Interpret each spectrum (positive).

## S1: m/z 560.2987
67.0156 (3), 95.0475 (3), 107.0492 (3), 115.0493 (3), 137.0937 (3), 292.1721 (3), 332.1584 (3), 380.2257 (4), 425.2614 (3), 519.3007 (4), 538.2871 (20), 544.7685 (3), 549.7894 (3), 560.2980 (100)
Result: Formula: undetermined. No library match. Observed at 11.2 min.

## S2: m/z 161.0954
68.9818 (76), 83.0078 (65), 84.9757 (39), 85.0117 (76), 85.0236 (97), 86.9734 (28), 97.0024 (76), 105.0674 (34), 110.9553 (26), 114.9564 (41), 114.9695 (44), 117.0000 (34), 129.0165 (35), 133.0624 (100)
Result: Tentative composition C11H13O+. Some main peaks are unassigned, so the spectrum may be mixed. Observed at 10.0 min.

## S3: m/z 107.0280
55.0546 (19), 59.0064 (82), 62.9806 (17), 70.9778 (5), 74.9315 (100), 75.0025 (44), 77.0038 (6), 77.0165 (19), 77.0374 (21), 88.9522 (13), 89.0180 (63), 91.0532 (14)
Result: Neutral losses: H2O to 89.0180, CH2O to 77.0165, CH4O to 75.0025. Formula: undetermined. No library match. Observed at 10.0 min.

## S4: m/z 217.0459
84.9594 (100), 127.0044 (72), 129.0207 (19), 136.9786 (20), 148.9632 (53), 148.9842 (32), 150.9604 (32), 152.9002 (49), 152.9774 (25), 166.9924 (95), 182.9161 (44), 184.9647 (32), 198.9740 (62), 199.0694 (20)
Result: Neutral losses: C5H8 to 148.9842. Formula: undetermined. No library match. Observed at 10.1 min.

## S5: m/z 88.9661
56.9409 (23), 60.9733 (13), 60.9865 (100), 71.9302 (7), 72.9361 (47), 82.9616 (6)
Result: Likely inorganic or metal-containing ion. (p = 0.80). Observed at 10.0 min.

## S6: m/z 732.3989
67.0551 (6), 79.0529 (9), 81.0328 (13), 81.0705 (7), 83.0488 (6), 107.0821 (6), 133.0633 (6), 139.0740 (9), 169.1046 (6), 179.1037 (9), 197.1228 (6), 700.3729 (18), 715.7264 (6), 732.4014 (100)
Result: Neutral losses: CH4O to 700.3729. Formula: undetermined. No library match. Observed at 10.0 min.

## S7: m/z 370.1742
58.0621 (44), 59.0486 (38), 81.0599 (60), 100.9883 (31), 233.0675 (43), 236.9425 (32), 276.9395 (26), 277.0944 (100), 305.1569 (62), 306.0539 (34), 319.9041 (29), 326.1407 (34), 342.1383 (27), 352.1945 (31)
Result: Tentative composition C20H24N3O4+. Some main peaks are unassigned, so the spectrum may be mixed. Observed at 9.9 min.

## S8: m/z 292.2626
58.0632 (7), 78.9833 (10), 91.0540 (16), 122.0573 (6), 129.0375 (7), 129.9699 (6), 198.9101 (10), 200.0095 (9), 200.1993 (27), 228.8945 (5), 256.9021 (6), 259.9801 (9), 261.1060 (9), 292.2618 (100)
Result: Tentative composition C19H34NO+. Observed at 10.3 min.

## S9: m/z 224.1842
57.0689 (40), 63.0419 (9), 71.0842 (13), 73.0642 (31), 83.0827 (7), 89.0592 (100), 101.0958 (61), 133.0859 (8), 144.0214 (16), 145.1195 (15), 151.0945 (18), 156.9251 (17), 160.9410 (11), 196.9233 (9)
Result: [M+NH4]+ of C10H22O4, probably Triethylene glycol monobutyl ether, CCCCOCCOCCOCCO. Likely class: Organooxygen compounds. (p = 0.89). Observed at 10.5 min.
Ranked candidates for C10H22O4 [M+NH4]+: Triethylene glycol monobutyl ether, CCCCOCCOCCOCCO (89%); none of these (11%)
Peak assignments: 151.0945: C6H15O4+ (*OCCOCCOCCO); 101.0958: C6H13O+ (*CCOCCCC); 89.0592: C4H9O2+ (*CCOCCO); 73.0642: C4H9O+ (*OCCCC); 71.0842: C5H11+; 57.0689: C4H9+ (*CCCC)

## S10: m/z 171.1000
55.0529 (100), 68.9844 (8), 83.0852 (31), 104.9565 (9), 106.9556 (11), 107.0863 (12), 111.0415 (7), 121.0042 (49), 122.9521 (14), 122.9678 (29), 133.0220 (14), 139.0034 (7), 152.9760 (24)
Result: Ion formula C9H15O3+; adduct and structure open. A better scan would help confirm this. Observed at 10.6 min.

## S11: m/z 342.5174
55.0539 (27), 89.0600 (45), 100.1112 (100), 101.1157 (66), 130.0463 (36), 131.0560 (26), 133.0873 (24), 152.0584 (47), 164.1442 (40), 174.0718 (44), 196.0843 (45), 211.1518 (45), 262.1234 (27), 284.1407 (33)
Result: Formula: undetermined. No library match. Observed at 11.1 min.

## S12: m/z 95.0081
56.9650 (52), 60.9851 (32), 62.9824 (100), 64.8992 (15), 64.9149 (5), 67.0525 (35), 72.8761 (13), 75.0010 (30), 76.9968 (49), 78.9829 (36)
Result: Neutral losses: H2O to 76.9968, HF to 75.0010, CH4O to 62.9824. Formula: undetermined. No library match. Observed at 9.6 min.

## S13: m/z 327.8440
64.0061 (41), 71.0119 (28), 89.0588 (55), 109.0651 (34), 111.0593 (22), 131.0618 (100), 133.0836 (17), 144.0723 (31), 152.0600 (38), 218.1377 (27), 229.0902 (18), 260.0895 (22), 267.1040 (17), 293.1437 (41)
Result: Formula: undetermined. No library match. Observed at 11.0 min.

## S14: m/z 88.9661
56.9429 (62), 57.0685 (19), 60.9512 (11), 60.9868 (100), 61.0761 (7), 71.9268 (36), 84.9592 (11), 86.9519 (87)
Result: Likely inorganic or metal-containing ion. (p = 0.80). Observed at 10.7 min.

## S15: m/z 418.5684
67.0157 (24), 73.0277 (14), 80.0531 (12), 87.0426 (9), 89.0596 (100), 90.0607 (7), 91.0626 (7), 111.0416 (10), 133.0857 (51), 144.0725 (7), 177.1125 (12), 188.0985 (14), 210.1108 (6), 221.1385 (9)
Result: Formula: undetermined. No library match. Observed at 11.7 min.

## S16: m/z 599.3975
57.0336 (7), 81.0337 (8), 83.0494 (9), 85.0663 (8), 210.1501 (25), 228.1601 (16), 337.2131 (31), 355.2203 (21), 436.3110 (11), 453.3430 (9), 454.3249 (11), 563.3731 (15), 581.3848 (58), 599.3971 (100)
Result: Likely formula C30H54N4O8 ([M+H]+, ion C30H55N4O8+). A better scan would help confirm this. (p = 0.91). Observed at 10.5 min.
Ranked candidates for C30H54N4O8 [M+H]+: O=C(O)CCCCC(=O)NCCCCCCNC(=O)CCCCC(=O)NCCCCCCNC(=O)CCCCC(=O)O (in silico) (11%); O=C(O)CCCCCNC(=O)CCCCCNC(=O)CCCCCNC(=O)CCCCCNC(=O)CCCCC(=O)O (5%); O=C(O)CCCCCNC(=O)CCCCCNC(=O)CCCCC(=O)NCCCCCC(=O)NCCCCCC(=O)O (3%); none of these (81%)
Peak assignments: 599.3971: C30H55N4O8+ precursor; 581.3848: C30H53N4O7+ (loss of H2O); 563.3731: C30H51N4O6+ (loss of 2 H2O); 454.3249: C24H44N3O5+; 355.2203: C18H31N2O5+; 228.1601: C15H20N2+•; 83.0494: C5H7O+; 81.0337: C5H5O+; 57.0336: C3H5O+

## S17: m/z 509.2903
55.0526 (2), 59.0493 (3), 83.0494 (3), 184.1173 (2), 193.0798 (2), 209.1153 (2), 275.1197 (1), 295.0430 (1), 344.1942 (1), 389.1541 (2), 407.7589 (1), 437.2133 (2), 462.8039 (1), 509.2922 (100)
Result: Formula: undetermined. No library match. Observed at 10.2 min.

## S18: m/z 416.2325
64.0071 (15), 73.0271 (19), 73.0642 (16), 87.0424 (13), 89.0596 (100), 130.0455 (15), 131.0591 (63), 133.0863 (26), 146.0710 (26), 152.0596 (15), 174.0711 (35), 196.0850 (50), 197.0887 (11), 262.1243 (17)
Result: Formula: undetermined. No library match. Observed at 11.7 min.

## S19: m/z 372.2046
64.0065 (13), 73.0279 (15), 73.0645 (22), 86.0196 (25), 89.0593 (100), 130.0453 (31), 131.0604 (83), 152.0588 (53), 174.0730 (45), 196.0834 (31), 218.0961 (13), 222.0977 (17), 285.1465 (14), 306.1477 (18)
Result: Formula: undetermined. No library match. Observed at 11.4 min.

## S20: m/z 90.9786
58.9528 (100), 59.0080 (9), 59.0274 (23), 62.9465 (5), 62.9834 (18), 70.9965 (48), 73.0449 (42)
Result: Likely inorganic or metal-containing ion. (p = 0.80). Observed at 9.8 min.

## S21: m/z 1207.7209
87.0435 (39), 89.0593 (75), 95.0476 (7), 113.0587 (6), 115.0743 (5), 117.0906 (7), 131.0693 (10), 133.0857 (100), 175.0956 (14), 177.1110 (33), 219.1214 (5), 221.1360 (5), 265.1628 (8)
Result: Formula: undetermined. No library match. Observed at 11.6 min.

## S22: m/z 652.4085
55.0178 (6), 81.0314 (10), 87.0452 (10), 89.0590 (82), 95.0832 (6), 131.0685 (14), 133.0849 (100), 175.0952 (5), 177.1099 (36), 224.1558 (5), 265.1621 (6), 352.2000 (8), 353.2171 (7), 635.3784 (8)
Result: [M+NH4]+ of C28H58O15, probably HO-PEG14-OH, OCCOCCOCCOCCOCCOCCOCCOCCOCCOCCOCCOCCOCCOCCO. (p = 0.82). Observed at 9.6 min.
Ranked candidates for C28H58O15 [M+NH4]+: HO-PEG14-OH, OCCOCCOCCOCCOCCOCCOCCOCCOCCOCCOCCOCCOCCOCCO (82%); none of these (18%)
Peak assignments: 635.3784: C28H59O15+ (loss of NH3); 265.1621: C12H25O6+ (*CCOCCOCCOCCOCCOCCO); 177.1099: C8H17O4+ (*CCOCCOCCOCCO); 175.0952: C8H15O4+; 133.0849: C6H13O3+ (*CCOCCOCCO); 131.0685: C6H11O3+; 89.0590: C4H9O2+ (*CCOCCO); 55.0178: C3H3O+

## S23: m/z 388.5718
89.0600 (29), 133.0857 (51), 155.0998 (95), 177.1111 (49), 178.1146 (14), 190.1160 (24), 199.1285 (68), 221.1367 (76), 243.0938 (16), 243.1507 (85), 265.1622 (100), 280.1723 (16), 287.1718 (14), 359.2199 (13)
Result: Formula: undetermined. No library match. Observed at 11.6 min.

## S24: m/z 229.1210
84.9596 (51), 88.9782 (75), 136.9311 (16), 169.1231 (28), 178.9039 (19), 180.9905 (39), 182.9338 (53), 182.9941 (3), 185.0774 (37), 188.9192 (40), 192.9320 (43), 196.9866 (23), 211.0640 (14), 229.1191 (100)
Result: Tentative composition C15H17O2+. A better scan would help confirm this. Some main peaks are unassigned, so the spectrum may be mixed. Observed at 9.9 min.

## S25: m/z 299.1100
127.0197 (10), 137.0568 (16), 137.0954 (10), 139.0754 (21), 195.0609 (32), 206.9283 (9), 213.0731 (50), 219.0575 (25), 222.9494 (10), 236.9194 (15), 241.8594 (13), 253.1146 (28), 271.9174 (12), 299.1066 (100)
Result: Neutral losses: C6H10O5 to 137.0568. Formula: undetermined. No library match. Observed at 9.4 min.

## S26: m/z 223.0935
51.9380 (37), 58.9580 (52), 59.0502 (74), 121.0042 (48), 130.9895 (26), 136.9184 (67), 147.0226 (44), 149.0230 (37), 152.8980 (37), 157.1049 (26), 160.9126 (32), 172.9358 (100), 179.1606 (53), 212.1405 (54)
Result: Tentative composition C10H16NaO4+. A better scan would help confirm this. Some main peaks are unassigned, so the spectrum may be mixed. Observed at 10.1 min.

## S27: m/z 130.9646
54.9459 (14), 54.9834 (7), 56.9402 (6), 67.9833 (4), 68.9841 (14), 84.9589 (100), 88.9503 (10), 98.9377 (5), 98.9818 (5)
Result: Likely inorganic or metal-containing ion. (p = 0.80). Observed at 9.4 min.

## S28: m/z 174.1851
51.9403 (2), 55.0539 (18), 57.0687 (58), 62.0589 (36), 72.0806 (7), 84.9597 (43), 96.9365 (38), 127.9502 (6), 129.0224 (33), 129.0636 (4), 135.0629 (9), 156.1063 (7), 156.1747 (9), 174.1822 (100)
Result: Neutral losses: H2O to 156.1747. Formula: undetermined. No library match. Observed at 10.1 min.

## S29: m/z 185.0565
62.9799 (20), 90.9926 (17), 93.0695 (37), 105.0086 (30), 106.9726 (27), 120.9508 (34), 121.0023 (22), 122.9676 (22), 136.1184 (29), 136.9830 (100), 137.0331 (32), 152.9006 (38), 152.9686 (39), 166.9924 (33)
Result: Formula: undetermined. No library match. Observed at 9.5 min.

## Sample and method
Sample origin: Mus musculus
Instrument: 6545 Q-TOF LC/MS
Preparation in this study: BALF extracted with chloroform-methanol-water (1:3:1); Agilent 6545 Q-TOF, Poroshell 120 SB-C18 reversed-phase column, positive ESI mode, MS1 threshold 1E4, MS2 1E3.
Treatment: ARDS, LPS
Latitude and longitude as deposited: 40.00 N, 83.02 W
Health: ARDS
Extract: chloroform-methanol-water (1:3:1)
Material: bronchoalveolar lavage fluid
Title: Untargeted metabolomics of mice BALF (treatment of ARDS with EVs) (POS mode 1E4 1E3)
